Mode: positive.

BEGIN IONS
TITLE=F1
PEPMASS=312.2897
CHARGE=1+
67.0544 35 C5H7+
69.0700 25 C5H9+
79.0543 15 C6H7+
81.0699 42 C6H9+
83.0855 16 C6H11+
86.0600 73 C4H8NO+
93.0699 27 C7H9+
95.0855 36 C7H11+
97.1012 13 C7H13+
105.0699 13 C8H9+
107.0855 17 C8H11+
109.1012 21 C8H13+
119.0856 12 C9H11+ loss of C10H27NO2
121.1012 17 C9H13+ loss of C10H25NO2
123.1168 25 C9H15+ loss of C10H23NO2
133.1012 17 C10H13+ loss of C9H25NO2
135.1169 12 C10H15+ loss of C9H23NO2
147.1168 17 C11H15+ loss of C8H23NO2
264.2687 12 C18H34N+ loss of CH4O2
277.2161 32
294.2790 100 C19H36NO+ loss of H2O
295.2822 12
END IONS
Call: Tentatively the lipid SPB 19:2;O2 (C19H37NO2, [M+H]+). Estimated probability 0.86. Retention 6.1 min.

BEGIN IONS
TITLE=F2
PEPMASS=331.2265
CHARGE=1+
55.0546 10 C4H7+
57.0702 15 C4H9+
69.0700 73 C5H9+
71.0856 10 C5H11+
81.0700 10 C6H9+
83.0855 31 C6H11+
90.0550 100
95.0855 18 C7H11+
97.1012 25 C7H13+
107.0856 10 C8H11+
109.1012 21 C8H13+
111.0805 53 C7H11O+
111.1168 25 C8H15+
121.1012 12 C9H13+
135.1169 12 C10H15+ loss of C11H16O3
149.1325 10 C11H17+ loss of C10H14O3
205.1952 17 C15H25+ loss of C6H6O3
223.2057 24 C15H27O+ loss of C6H4O2
312.2533 53
313.2167 9 C21H29O2+ loss of H2O
313.2568 20
331.2275 10 C21H31O3+ precursor
END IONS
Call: Ion formula probably C21H31O3+. Estimated probability 0.84. Retention 6.2 min.

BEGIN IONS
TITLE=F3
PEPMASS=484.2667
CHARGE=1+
81.0699 3 C6H9+
84.0444 3 C4H6NO+
95.0856 2 C7H11+
100.1121 1 C6H14N+
102.0914 2 C5H12NO+
107.0855 1 C8H11+
109.1010 1 C8H13+
123.1169 4 C9H15+
182.1182 1 C10H16NO2+
227.2005 4 C14H27O2+
236.0893 4 C10H15NNaO4+
271.1670 18 C16H24NaO2+
272.1697 2
284.2585 10 C17H34NO2+
306.1628 1
328.1728 5 C14H27NNaO6+ loss of C12H12
328.6737 3
370.1995 1 C20H29NNaO4+ loss of C6H10O2
396.2148 3 C22H31NNaO4+ loss of C4H8O2
443.2777 1
466.2556 2 C26H37NNaO5+ loss of H2O
484.2669 100 C26H39NNaO6+ precursor
END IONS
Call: Likely formula C26H39NO6 ([M+Na]+, ion C26H39NNaO6+). Estimated probability 0.89. Retention 6.2 min.

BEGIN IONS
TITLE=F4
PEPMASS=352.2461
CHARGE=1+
67.0544 13 C5H7+
71.0856 26 C5H11+
79.0543 8 C6H7+
81.0699 20 C6H9+
93.0699 17 C7H9+
95.0855 22 C7H11+
99.0805 21 C6H11O+
107.0855 12 C8H11+
109.1012 12 C8H13+
121.1012 11 C9H13+
135.1169 13 C10H15+
147.1168 7 C11H15+
149.1326 9 C11H17+
151.1118 16 C10H15O+
161.1325 9 C12H17+ loss of C8H17NO4
179.1431 16 C12H19O+ loss of C8H15NO3
261.2214 14 C18H29O+ loss of C2H5NO3
277.2162 12 C18H29O2+ loss of C2H5NO2
292.2272 17 C18H30NO2+ loss of C2H4O2
293.2099 14 C18H29O3+ loss of C2H5NO
310.2379 7 C18H32NO3+ loss of C2H2O
352.2463 100 C20H34NO4+ precursor
END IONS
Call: Tentatively the lipid FA 18:3;O amide of glycine (C20H33NO4, [M+H]+). Estimated probability 0.71. Retention 6.2 min.

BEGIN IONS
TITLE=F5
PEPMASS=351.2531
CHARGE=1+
67.0544 17 C5H7+
71.0856 41 C5H11+
81.0699 29 C6H9+
93.0699 24 C7H9+
95.0855 41 C7H11+
99.0804 36 C6H11O+
107.0855 23 C8H11+
109.1012 20 C8H13+
119.0856 16 C9H11+
121.1012 17 C9H13+
135.1169 26 C10H15+
151.1118 22 C10H15O+
161.1325 16 C12H17+ loss of C9H18O4
179.1430 34 C12H19O+ loss of C9H16O3
185.1326 19 C14H17+ loss of C7H18O4
186.1359 20
213.1276 21
214.1308 38
277.2162 30 C18H29O2+ loss of C3H6O2
322.2606 49
333.2422 19 C21H33O3+ loss of H2O
351.2578 100
END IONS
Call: The ion is C21H35O4+. Estimated probability 1.00. Retention 6.2 min.

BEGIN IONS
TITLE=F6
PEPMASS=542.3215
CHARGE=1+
86.0964 17 C5H12N+
104.1070 100 C5H14NO+
146.9818 22 C2H5NaO4P+
337.2736 6 C21H37O3+
481.2162 4
483.2480 51 C23H41NaO7P+ loss of C3H9N
484.2519 6
506.1425 16
524.1529 9
542.3235 21 C26H50NNaO7P+ precursor
END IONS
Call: Likely formula C26H50NO7P ([M+Na]+, ion C26H50NNaO7P+). Class: Glycerophospholipids. Estimated probability 0.94. Retention 6.2 min.

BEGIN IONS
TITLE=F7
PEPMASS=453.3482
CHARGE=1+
57.0702 7 C4H9+
67.0544 12 C5H7+
71.0856 6 C5H11+
81.0699 18 C6H9+
85.1012 4 C6H13+
95.0855 21 C7H11+
109.1012 8 C8H13+
123.1168 7 C9H15+
137.1325 5 C10H17+
175.1230 100 C11H15N2+
176.1264 7
279.2318 10 C18H31O2+ loss of C11H14N2
313.2736 55
END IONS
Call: Ion formula probably C29H45N2O2+. A better scan would help confirm this. Estimated probability 0.78. Retention 6.3 min.

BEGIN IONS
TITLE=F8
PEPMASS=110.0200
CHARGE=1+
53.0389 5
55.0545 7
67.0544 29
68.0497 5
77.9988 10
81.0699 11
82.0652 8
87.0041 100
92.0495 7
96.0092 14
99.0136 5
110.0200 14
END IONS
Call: Reads as magnesium adduct ion (MgC2H4N3O+). A better scan would help confirm this. Estimated probability 0.89. Retention 6.3 min.

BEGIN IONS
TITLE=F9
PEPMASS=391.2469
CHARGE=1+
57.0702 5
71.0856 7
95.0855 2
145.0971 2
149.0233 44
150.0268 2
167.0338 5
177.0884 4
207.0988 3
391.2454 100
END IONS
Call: Low-mass fragments fit 145.0971 C6H13N2O2+, 71.0856 C5H11+, 57.0702 C4H9+. Retention 6.3 min.

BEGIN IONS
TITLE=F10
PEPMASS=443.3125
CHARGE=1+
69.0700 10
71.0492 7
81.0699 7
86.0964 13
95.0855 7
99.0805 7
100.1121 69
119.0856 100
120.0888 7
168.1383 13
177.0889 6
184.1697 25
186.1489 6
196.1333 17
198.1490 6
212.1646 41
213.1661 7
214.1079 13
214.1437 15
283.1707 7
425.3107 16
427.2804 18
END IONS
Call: Low-mass fragments fit 168.1383 C10H18NO+, 119.0856 C9H11+, 100.1121 C6H14N+, 99.0805 C6H11O+, 95.0855 C7H11+, 86.0964 C5H12N+, 81.0699 C6H9+, 71.0492 C4H7O+, 69.0700 C5H9+. Ranked ion formulas (unconfirmed): C23H43N2O6+ (85% of fragment height). Retention 6.3 min.

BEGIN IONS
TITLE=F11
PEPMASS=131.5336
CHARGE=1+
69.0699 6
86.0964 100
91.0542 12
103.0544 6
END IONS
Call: Unassigned. Retention 6.3 min.

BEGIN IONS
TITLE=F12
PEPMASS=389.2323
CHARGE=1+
67.0544 12 C5H7+
81.0700 15 C6H9+
95.0492 14 C6H7O+
95.0856 14 C7H11+
105.0700 11 C8H9+
107.0856 14 C8H11+
109.1013 100 C8H13+
119.0857 17 C9H11+
123.0442 15 C7H7O2+
133.1012 14 C10H13+
141.0547 16 C7H9O3+
145.1013 16 C11H13+
147.1169 21 C11H15+
159.1168 10 C12H15+
187.1482 12 C14H19+
189.1638 17 C14H21+
247.1317 14
273.1488 11 C17H21O3+ loss of C6H12O2
293.1899 11 C21H25O+ loss of C2H8O4
311.2005 23 C21H27O2+ loss of C2H6O3
329.2112 83 C21H29O3+ loss of C2H4O2
330.2144 13
END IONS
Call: Likely formula C23H32O5 ([M+H]+, ion C23H33O5+). Class: Prenol lipids. Estimated probability 0.89. Retention 6.3 min.
Candidates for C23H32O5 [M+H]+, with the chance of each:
Tricycloalternarene b, CC(=O)OCC(C)=CCCC(C)C1=CCC2(C)OC3=C(CC12)C(=O)C(O)CC3 (11%)
CC(=O)OC(C)(C)C=CCC(C)C1=CCC2(C)OC3=C(CC12)C(=O)C(O)CC3 (in silico) (4%)
CC(=O)OCC(C)=CCCC(C)C1=CCC2(C)OC3=C(CC12)C(=O)CCC3O (in silico) (4%)
other (81%)

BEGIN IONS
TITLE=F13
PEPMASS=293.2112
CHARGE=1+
55.0182 18 C3H3O+
55.0546 13 C4H7+
67.0543 11 C5H7+
81.0699 17 C6H9+
93.0699 12 C7H9+
95.0491 13 C6H7O+ loss of C12H22O2
95.0855 16 C7H11+ loss of C11H18O3
109.0648 12 C7H9O+ loss of C11H20O2
109.1012 14 C8H13+ loss of C10H16O3
119.0855 10 C9H11+ loss of C9H18O3
121.1012 10 C9H13+ loss of C9H16O3
125.0961 48 C8H13O+ loss of C10H16O2
133.1012 10 C10H13+ loss of C8H16O3
137.0962 11 C9H13O+ loss of C9H16O2
151.1117 20 C10H15O+ loss of C8H14O2
177.1274 11 C12H17O+ loss of C6H12O2
219.1744 11 C15H23O+ loss of C3H6O2
229.0859 10
257.0808 49
275.0915 15
275.2005 32 C18H27O2+ loss of H2O
293.2112 100 C18H29O3+ precursor
END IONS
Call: The ion is C18H29O3+. Estimated probability 0.98. Retention 6.4 min.

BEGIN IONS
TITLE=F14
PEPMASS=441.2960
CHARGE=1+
69.0700 4 C5H9+
86.0964 86 C5H12N+
100.1121 100 C6H14N+
101.1153 4
186.1489 39 C10H20NO2+
196.1333 13 C11H18NO2+
200.1645 36 C11H22NO2+
210.1489 11 C12H20NO2+
214.1437 69 C11H20NO3+
215.1472 5
228.1594 63 C12H22NO3+
229.1628 5
314.1960 47 C16H28NO5+ loss of C7H13NO
315.1985 6
328.2115 33 C17H30NO5+ loss of C6H11NO
329.2148 4
341.2434 4 C18H33N2O4+ loss of C5H8O2
441.2968 23 C23H41N2O6+ precursor
END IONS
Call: Likely formula C23H40N2O6 ([M+H]+, ion C23H41N2O6+). Estimated probability 0.84. Retention 6.4 min.
Candidates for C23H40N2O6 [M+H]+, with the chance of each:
CCC(C)C1C(=O)OC(C(C)C)C(=O)OC(C(C)C)C(=O)N(C)C(C(C)C)C(=O)N1C (in silico) (9%)
CCC(C)C1C(=O)OC(C(C)C)C(=O)N(C)C(C(C)C)C(=O)OC(C(C)C)C(=O)N1C (in silico) (8%)
other (83%)

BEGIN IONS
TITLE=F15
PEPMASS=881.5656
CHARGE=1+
100.1121 50 C6H14N+
200.1646 25 C11H22NO2+
210.1489 6 C12H20NO2+
228.1594 58 C12H22NO3+
236.0893 9 C10H15NNaO4+
328.2116 12 C17H30NO5+
434.2660 8 C26H37NNaO3+
452.2769 100 C26H39NNaO4+
453.2804 14
455.3112 10
END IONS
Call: [2M+Na]+ of C26H39NO4; a weak lead is Antibiotic PF 1052, CCC(C)C1C(=O)C(=C(O)C2C3C(C)CC(C)CC3C=CC2C2(C)OC2C)C(=O)N1C or something close to it. This ion alone may not settle the call. Estimated probability 0.55. Retention 6.4 min.

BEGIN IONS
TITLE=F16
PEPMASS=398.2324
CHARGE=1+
68.9972 10 C3HO2+
69.0701 11 C5H9+
81.0700 13 C6H9+
84.0444 24 C4H6NO+
95.0856 11 C7H11+
102.0550 27 C4H8NO2+
105.0699 9 C8H9+
119.0856 17 C9H11+
145.1011 9 C11H13+
152.0343 40 C7H6NO3+
159.1169 15 C12H15+
170.0448 33 C7H8NO4+
173.1326 33 C13H17+
188.0555 100
200.0917 10 C9H14NO4+ loss of C15H18
201.1638 15 C15H21+ loss of C9H11NO4
227.1796 12 C17H23+ loss of C7H9NO4
229.1952 27 C17H25+ loss of C7H7NO4
296.2948 74
330.1701 11 C19H24NO4+ loss of C5H8
380.2220 9 C24H30NO3+ loss of H2O
398.2278 14
END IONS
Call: Likely formula C24H31NO4 ([M+H]+, ion C24H32NO4+). Estimated probability 0.91. Retention 6.4 min.
Candidates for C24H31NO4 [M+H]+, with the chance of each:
Altercrasin E, CC=CC1C=C2C=CC3CC(C)CCC3C2(C)C(=O)C12C(=O)NC(C(C)O)C2=O (15%)
CC=CC=CC1C=CC2CC(C)C=CC2C1(C)C(O)=C1C(=O)NC(C(C)O)C1=O (in silico) (10%)
other (75%)

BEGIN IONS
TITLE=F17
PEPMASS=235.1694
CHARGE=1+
57.0702 14 C4H9+ (*C(C)(C)C)
123.0440 1 C7H7O2+ loss of C8H16
179.1066 20 C11H15O2+ (*c1cc(C=O)cc(C(C)(C)C)c1O)
180.1099 1
217.0858 2
235.1691 100 C15H23O2+ precursor
END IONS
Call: Likely 3,5-Ditert-butyl-4-hydroxybenzaldehyde, CC(C)(C)c1cc(C=O)cc(C(C)(C)C)c1O (C15H22O2, [M+H]+). Estimated probability 0.88. Retention 6.5 min.
Candidates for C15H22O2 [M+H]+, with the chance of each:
3,5-Ditert-butyl-4-hydroxybenzaldehyde, CC(C)(C)c1cc(C=O)cc(C(C)(C)C)c1O (88%)
3,5-Di-tert-butylsalicylaldehyde, CC(C)(C)c1cc(C=O)c(O)c(C(C)(C)C)c1 (6%)
other (6%)

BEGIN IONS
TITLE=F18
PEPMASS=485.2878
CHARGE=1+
57.0709 11
71.0864 10 C5H11+
81.0708 6 C6H9+
83.0864 5 C6H11+
85.1012 7 C6H13+
86.0964 7
89.0597 5 C4H9O2+
95.0855 8 C7H11+
98.9842 6 H4O4P+
100.1121 9
109.1012 5 C8H13+
155.0104 13 C3H8O5P+
186.1488 5
200.1645 5
214.1438 13
228.1595 12
313.2737 100 C19H37O3+ loss of C3H9O6P
314.1978 8
314.2770 12
328.2116 9
441.2958 18 C21H46O7P+ loss of CO2
449.2655 5 C22H42O7P+ loss of 2 H2O
END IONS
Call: Likely the lipid LPG 16:0 (C22H45O9P, [M+H]+). Estimated probability 0.75. Retention 6.5 min.

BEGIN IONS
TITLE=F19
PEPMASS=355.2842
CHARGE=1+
67.0543 56 C5H7+
69.0700 38 C5H9+
81.0699 100 C6H9+
83.0855 39 C6H11+
93.0699 24 C7H9+
95.0855 100 C7H11+
97.1012 34 C7H13+
107.0855 27 C8H11+
109.1012 73 C8H13+
121.1012 45 C9H13+
123.1168 43 C9H15+
133.1012 28 C10H13+
135.1168 26 C10H15+
137.1325 22 C10H17+
147.1167 21 C11H15+
149.1324 27 C11H17+
161.1324 30 C12H17+ loss of C9H22O4
163.1480 25 C12H19+ loss of C9H20O4
175.1481 24 C13H19+ loss of C8H20O4
245.2263 84 C18H29+ loss of C3H10O4
263.2369 94 C18H31O+ loss of C3H8O3
337.2735 62 C21H37O3+ loss of H2O
END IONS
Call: Likely formula C21H38O4 ([M+H]+, ion C21H39O4+). Estimated probability 0.97. Retention 6.5 min.

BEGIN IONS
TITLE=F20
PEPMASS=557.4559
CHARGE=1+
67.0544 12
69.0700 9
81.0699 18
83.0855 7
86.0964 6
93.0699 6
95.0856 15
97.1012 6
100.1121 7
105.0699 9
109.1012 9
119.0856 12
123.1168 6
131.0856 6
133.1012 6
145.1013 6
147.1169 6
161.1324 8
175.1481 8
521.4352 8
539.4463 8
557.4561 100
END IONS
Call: Neutral losses: H2O to 539.4463, 2 H2O to 521.4352. Low-mass fragments fit 161.1324 C12H17+, 147.1169 C11H15+, 145.1013 C11H13+, 133.1012 C10H13+, 131.0856 C10H11+, 123.1168 C9H15+, 119.0856 C9H11+, 109.1012 C8H13+, 105.0699 C8H9+, 100.1121 C6H14N+, 97.1012 C7H13+, 95.0856 C7H11+, 93.0699 C7H9+, 86.0964 C5H12N+, 83.0855 C6H11+, 81.0699 C6H9+, 69.0700 C5H9+, 67.0544 C5H7+. Retention 6.5 min.

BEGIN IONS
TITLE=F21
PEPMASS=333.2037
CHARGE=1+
69.0700 7 C5H9+
71.0492 29 C4H7O+
81.0699 3 C6H9+
83.0855 5 C6H11+
95.0855 5 C7H11+
97.1014 3 C7H13+
107.0854 3 C8H11+
109.1013 3 C8H13+
123.1167 5 C9H15+
145.1011 4 C11H13+ loss of C7H17NaO4
175.1116 3 C12H15O+ loss of C6H15NaO3
185.1326 3
189.0912 4
191.1069 4 C12H15O2+ loss of C6H15NaO2
195.0991 5 C9H16NaO3+ loss of C9H14O
199.1483 3 C15H19+ loss of C3H11NaO4
270.0421 4
288.0527 5
293.0578 8
315.1932 26 C18H28NaO3+ loss of H2O
316.1971 3
333.2051 100 C18H30NaO4+ precursor
END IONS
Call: Ion formula probably C18H30NaO4+. Estimated probability 0.62. Retention 6.6 min.

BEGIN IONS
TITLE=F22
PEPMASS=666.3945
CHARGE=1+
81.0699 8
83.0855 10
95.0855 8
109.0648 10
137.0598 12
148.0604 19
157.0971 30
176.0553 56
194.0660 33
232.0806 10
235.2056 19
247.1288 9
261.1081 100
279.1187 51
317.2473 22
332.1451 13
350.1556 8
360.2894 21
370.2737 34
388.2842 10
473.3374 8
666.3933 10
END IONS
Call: Low-mass fragments fit 157.0971 C7H13N2O2+, 109.0648 C7H9O+, 95.0855 C7H11+, 83.0855 C6H11+, 81.0699 C6H9+. Retention 6.6 min.

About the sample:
Source: Alternaria
MS platform: Q Exactive
Material: fungal culture extract
Method: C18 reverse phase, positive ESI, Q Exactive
Extract: ethyl acetate
Time: 3 weeks
Title: Chemical and Genetic Fungal Diversity
Tags: LCMS, ALTERNARIA
